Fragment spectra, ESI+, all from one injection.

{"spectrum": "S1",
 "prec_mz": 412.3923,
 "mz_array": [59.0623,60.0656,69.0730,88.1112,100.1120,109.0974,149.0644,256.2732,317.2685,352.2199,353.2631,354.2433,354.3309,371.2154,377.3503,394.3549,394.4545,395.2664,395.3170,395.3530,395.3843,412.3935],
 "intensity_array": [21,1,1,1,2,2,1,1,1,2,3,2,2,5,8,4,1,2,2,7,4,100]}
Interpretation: Small ions: 100.1120 C6H14N+, 88.1112 C5H14N+. Retention 2.7 min.

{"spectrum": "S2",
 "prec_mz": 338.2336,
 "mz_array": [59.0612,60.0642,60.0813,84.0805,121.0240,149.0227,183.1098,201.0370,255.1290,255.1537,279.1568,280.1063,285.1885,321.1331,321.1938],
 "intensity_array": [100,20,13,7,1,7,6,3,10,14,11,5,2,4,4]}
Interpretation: Small ions: 84.0805 C5H10N+, 60.0813 C3H10N+, 59.0612 C2H7N2+. Retention 2.7 min.

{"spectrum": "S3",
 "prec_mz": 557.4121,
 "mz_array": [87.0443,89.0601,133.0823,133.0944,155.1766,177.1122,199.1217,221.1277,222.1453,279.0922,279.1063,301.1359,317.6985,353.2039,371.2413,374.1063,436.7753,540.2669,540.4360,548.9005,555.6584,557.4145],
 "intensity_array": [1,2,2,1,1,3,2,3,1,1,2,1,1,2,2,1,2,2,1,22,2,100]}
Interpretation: Small ions: 89.0601 C4H9O2+, 87.0443 C4H7O2+. Retention 2.8 min.

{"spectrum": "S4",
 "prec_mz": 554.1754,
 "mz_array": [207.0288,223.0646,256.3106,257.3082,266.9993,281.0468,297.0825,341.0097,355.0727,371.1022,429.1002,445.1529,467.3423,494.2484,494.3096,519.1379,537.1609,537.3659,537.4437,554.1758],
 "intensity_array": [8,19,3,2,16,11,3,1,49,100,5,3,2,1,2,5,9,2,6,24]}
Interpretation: Reads as siloxane background ion. Retention 2.9 min.

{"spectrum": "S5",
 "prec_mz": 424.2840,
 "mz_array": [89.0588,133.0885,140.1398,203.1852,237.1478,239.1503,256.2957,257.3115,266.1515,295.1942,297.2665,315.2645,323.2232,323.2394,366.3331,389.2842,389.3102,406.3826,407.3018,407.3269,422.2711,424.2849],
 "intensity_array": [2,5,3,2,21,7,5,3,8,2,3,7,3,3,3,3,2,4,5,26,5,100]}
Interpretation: Best ion formula, uncertain: C27H38NO3+. A better scan would help confirm this. Retention 3.0 min.

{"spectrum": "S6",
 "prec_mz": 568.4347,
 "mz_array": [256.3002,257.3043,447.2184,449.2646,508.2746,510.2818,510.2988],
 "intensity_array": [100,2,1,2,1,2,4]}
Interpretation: Tentative formulas, best first: C29H63NO7P+ (score 0.29, explains 55%); C36H58NO4+ (score 0.09, explains 55%). Retention 3.0 min.

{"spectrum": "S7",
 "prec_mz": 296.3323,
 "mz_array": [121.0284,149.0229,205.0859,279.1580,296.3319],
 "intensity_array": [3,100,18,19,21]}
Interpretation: Best ion formula, uncertain: C20H42N+. Another ion of the same compound would help confirm this. Some main peaks are unassigned, so the spectrum may be mixed. Retention 3.0 min.

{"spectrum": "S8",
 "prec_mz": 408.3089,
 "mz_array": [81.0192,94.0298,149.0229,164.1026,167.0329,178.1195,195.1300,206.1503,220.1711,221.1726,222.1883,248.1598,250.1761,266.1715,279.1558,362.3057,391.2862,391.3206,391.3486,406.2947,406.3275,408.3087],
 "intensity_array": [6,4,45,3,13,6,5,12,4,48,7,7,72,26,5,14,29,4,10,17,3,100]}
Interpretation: Best ion formula, uncertain: C22H43NNaO4+. Another ion of the same compound would help confirm this. Retention 3.0 min.

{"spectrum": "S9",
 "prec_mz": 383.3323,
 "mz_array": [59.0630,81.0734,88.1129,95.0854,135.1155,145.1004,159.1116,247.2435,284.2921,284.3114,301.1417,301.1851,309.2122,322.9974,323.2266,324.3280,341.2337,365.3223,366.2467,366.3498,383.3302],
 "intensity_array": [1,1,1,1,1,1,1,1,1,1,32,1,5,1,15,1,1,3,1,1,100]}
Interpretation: Best ion formula, uncertain: C27H43O+. The call may need more than this one scan. Retention 3.1 min.

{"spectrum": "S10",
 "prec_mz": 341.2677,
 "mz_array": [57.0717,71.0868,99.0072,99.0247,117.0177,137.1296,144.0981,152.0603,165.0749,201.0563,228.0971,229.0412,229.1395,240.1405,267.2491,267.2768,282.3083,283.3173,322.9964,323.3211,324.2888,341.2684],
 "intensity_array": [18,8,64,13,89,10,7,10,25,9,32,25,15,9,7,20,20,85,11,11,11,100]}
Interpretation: Ion formula C20H37O4+; adduct and structure open. A better scan would help confirm this. Retention 3.5 min.

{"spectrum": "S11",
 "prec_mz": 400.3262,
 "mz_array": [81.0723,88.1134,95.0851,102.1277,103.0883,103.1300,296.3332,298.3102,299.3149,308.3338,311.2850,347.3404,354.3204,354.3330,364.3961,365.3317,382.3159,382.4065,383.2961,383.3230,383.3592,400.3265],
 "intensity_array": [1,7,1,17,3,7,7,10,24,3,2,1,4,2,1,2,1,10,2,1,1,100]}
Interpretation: Neutral losses: CH2O2 to 354.3204. Small ions: 102.1277 C6H16N+. Retention 3.6 min.

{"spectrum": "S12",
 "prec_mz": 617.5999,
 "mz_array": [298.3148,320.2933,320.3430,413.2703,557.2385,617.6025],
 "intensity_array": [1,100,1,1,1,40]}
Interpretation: Tentative formulas, best first: C40H77N2O2+ (score 0.82, explains 77%). If right, neutral C40H76N2O2, [M+H]+. Retention 3.6 min.

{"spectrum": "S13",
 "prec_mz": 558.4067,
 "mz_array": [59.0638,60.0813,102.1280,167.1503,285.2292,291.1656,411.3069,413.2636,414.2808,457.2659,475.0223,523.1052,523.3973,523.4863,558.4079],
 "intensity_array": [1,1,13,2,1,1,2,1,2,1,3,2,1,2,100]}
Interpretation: Small ions: 102.1280 C6H16N+, 60.0813 C3H10N+. Retention 3.8 min.

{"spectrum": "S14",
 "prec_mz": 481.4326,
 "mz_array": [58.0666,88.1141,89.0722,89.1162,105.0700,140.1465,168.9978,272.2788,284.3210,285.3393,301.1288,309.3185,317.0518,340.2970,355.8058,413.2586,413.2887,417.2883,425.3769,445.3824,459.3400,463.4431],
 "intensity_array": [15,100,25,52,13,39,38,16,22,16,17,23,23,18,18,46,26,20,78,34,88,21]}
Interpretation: Small ions: 105.0700 C8H9+. Retention 3.9 min.

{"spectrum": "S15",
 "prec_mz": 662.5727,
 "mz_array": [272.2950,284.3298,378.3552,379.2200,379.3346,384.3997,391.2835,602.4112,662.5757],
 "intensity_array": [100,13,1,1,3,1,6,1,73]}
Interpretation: Tentative formulas, best first: C41H76NO5+ (score 0.76, explains 72%). If C41H76NO5+: assigned ions: 391.2835 C24H39O4+, 284.3298 C19H42N+, 272.2950 C17H38NO+. Retention 4.0 min.

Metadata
Organism or sample type: Mus musculus
Sample: material: dorsal root ganglia; treatment: high-fat diet plus streptozotocin; strain: C57BL/6; time: 16 weeks of age
Study: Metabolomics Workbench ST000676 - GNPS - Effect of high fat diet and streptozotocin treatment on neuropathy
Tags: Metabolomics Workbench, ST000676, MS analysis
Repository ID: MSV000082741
